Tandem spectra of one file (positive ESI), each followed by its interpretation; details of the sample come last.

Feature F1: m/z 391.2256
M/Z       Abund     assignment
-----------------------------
57.070    1.6
71.085    3.0
113.131   3.7
149.023   100.0     C8H5O3+
167.033   18.9
221.119   1.5
233.154   1.2
261.152   2.1
279.160   8.2
289.218   1.8
373.230   1.1
391.225   39.0      C24H32NaO3+ precursor
Annotation: Ion formula probably C24H32NaO3+. A better scan would help confirm this. Retention time: 9.3 min.

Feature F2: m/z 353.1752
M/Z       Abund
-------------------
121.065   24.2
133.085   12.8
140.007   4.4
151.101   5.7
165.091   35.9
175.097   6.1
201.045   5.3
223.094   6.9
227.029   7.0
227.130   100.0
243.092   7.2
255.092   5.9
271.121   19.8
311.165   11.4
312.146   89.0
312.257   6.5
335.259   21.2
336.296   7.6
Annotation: Precursor loses C2H2O to 311.165. Fragments with one fitting formula: 121.065 C8H9O+. Retention time: 9.3 min.

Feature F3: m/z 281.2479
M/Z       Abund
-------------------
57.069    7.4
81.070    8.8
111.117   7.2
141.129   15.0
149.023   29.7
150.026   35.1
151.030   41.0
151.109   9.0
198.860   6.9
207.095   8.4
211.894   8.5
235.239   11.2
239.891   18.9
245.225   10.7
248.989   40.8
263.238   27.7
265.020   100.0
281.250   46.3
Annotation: Ion formula probably C18H33O2+. Retention time: 9.2 min.

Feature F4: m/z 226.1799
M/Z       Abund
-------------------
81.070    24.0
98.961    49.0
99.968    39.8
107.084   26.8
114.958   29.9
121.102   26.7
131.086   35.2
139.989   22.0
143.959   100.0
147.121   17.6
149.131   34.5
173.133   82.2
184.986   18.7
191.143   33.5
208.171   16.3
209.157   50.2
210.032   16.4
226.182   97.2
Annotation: Composition C13H24NO2+; not identified further. Retention time: 9.3 min.

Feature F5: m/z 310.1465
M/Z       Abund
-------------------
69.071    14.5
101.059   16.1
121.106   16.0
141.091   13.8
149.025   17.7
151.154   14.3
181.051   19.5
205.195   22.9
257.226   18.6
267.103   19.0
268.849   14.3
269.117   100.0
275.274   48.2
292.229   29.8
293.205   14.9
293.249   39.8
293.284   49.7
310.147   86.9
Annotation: Fragments with one fitting formula: 141.091 C8H13O2+, 69.071 C5H9+. Retention time: 9.2 min.

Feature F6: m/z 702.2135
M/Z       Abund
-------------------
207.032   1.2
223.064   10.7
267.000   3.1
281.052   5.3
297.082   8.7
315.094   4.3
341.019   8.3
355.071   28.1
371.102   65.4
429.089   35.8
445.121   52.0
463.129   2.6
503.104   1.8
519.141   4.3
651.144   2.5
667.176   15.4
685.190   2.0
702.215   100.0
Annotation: Likely siloxane background ion. Retention time: 9.2 min.

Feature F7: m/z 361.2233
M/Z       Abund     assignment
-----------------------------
59.047    2.3
111.007   3.1
129.018   58.3      C5H5O4+
139.000   1.7
157.016   2.8
157.101   5.5       C12H13+
185.081   100.0     C9H13O4+
259.155   49.6      C13H23O5+
276.053   9.8
285.282   5.0
287.162   5.0
320.055   13.1
320.063   5.2
325.160   2.6
326.202   13.2
343.260   5.4
Annotation: [M+H]+ of C18H32O7, probably Tributyl citrate, CCCCOC(=O)CC(O)(CC(=O)OCCCC)C(=O)OCCCC. Retention time: 9.4 min.
Ranked candidates for C18H32O7 [M+H]+: Tributyl citrate, CCCCOC(=O)CC(O)(CC(=O)OCCCC)C(=O)OCCCC (85%) | other (15%)

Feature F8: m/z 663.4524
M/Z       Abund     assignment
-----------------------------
439.203   0.9
495.267   4.9       C30H40O4P+
551.330   10.3      C34H48O4P+
607.393   28.1      C38H56O4P+
661.423   0.7
663.453   100.0     C42H64O4P+ precursor
Annotation: [M+H]+ of C42H63O4P, probably Tris(2,4-di-tert-butylphenyl)phosphate, CC(C)(C)c1ccc(OP(=O)(Oc2ccc(C(C)(C)C)cc2C(C)(C)C)Oc2ccc(C(C)(C)C)cc2C(C)(C)C)c(C(C)(C)C)c1. Retention time: 9.3 min.
Ranked candidates for C42H63O4P [M+H]+: Tris(2,4-di-tert-butylphenyl)phosphate, CC(C)(C)c1ccc(OP(=O)(Oc2ccc(C(C)(C)C)cc2C(C)(C)C)Oc2ccc(C(C)(C)C)cc2C(C)(C)C)c(C(C)(C)C)c1 (77%) | other (23%)

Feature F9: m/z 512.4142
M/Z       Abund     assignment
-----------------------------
89.060    0.9
133.086   3.1       C6H13O3+
169.195   0.8
177.111   3.5       C8H17O4+
213.221   0.9
249.129   0.8
257.245   2.8       C16H33O2+
283.172   0.8
301.274   2.0
327.200   4.6       C14H31O8+
451.357   1.3
466.120   1.6
471.064   1.1
471.095   0.9
471.237   1.0
477.381   1.8
495.389   60.1      C26H55O8+
512.415   100.0     C26H58NO8+ precursor
Annotation: [M+NH4]+ of C26H54O8; a weak lead is Dodecylheptaglycol, CCCCCCCCCCCCOCCOCCOCCOCCOCCOCCOCCO or something close to it. Retention time: 9.4 min.
Ranked candidates for C26H54O8 [M+NH4]+: Dodecylheptaglycol, CCCCCCCCCCCCOCCOCCOCCOCCOCCOCCOCCO (56%) | other (44%)

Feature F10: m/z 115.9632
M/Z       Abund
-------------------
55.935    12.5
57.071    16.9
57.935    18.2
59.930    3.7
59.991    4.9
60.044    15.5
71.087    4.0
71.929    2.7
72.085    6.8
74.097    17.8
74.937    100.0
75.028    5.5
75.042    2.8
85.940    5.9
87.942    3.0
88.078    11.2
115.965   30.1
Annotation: No confident match or formula. Retention time: 9.3 min.

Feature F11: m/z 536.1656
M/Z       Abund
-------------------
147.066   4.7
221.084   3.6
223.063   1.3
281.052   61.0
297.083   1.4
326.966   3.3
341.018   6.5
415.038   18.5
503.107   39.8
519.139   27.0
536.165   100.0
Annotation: Likely siloxane background ion. Retention time: 9.3 min.

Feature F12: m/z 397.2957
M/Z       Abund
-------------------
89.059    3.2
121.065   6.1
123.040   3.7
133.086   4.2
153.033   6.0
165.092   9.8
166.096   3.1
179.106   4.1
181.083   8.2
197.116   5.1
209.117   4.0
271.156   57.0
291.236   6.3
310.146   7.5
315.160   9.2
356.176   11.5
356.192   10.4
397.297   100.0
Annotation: Ion formula probably C23H41O5+. Retention time: 9.3 min.

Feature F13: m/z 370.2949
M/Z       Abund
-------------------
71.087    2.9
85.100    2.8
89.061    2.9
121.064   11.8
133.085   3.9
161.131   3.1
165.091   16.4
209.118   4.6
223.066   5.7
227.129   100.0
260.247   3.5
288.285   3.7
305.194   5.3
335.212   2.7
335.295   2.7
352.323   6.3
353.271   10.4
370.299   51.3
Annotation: Candidate ion formulas, none certain: C21H40NO4+ 0.89. Top candidate: [M+NH4]+ of C21H36O4. If C21H40NO4+: main product ions: 227.129 C12H19O4+, 165.091 C10H13O2+, 121.064 C8H9O+. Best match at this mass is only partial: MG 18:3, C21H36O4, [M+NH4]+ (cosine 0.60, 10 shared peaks). Retention time: 9.2 min.

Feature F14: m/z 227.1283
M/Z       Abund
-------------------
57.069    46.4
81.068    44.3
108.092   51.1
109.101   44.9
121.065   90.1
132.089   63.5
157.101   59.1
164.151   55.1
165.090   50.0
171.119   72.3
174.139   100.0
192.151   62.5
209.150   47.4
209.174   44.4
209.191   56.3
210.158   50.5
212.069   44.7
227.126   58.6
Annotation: Ion formula probably C12H19O4+. Retention time: 9.3 min.

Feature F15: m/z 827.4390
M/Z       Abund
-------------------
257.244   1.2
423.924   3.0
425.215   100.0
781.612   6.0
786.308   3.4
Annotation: Ion formula probably C40H68NaO16+. Retention time: 9.4 min.

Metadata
Organism or sample type: Escherichia coli
Instrument: TripleTOF 6600
This injection: time: 24 h (stationary phase); strain: W3110
Dataset: Multi-omics of E coli W3110 microbeMASST submission
Repository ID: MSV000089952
